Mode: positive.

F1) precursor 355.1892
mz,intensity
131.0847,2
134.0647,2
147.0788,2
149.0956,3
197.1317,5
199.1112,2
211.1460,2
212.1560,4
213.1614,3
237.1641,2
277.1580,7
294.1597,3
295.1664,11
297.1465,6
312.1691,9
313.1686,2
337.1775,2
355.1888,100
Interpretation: Best ion formula, uncertain: C20H28NaO4+. (p = 0.51). It comes off at 3.9 min.
Peak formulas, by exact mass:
- 131.0847 C10H11+
- 147.0788 C8H12NaO+
- 149.0956 C10H13O+
- 197.1317 C15H17+
- 199.1112 C14H15O+
- 212.1560 C16H20+•
- 237.1641 C18H21+
- 295.1664 C18H24NaO2+ (C2H4O2 lost)
- 312.1691 C18H25NaO3+•
- 337.1775 C20H26NaO3+ (H2O lost)
- 355.1888 precursor

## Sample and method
Organism or sample type: Cyanobacteria
Instrument: maXis
Study: Cyanobacteria Plate 32 33 34
